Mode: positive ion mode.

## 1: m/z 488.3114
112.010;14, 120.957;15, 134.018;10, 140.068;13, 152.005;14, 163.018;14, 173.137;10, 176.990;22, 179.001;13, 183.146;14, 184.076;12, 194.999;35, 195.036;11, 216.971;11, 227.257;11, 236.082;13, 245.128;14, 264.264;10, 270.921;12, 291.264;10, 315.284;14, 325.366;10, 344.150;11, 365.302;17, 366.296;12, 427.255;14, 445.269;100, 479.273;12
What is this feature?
A weak lead: LPE O-18:1, C23H48NO6P, [M+Na]+. Observed at 7.5 min.

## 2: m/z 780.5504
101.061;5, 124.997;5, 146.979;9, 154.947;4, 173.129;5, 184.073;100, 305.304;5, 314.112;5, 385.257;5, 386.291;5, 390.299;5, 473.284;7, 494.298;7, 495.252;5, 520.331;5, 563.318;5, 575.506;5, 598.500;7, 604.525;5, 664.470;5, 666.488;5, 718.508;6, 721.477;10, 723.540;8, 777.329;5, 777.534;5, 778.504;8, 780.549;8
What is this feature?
Probably PC 36:5, C44H78NO8P, as [M+H]+. (p = 0.83). Observed at 7.6 min.
Peak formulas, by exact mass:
101.061 = C5H9O2+
386.291 = C21H40NO5+
390.299 = C24H40NO3+
495.252 = C26H40O7P+
664.470 = C38H67NO6P+
666.488 = C38H69NO6P+
721.477 = C41H70O8P+
780.549 = precursor

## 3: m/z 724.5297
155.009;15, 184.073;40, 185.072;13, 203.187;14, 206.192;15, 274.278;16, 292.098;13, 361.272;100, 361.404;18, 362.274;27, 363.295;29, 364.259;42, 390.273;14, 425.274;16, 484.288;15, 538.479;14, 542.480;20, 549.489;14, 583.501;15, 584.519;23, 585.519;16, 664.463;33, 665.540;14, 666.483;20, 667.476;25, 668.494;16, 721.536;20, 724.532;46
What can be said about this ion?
Ion formula probably C41H75NO7P+. Observed at 7.7 min.

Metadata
Source: Homo sapiens
MS platform: maXis
Study design: Sputum samples were collected from a single non-cystic fibrosis patient at several time points. The design is a longitudinal series with three injections per time point, plus blanks.
Clinical group: non-cystic fibrosis
Material: sputum
Time: day -65
Method: maXis
Data set: Rapid Response non-CF1
Tags: sputum
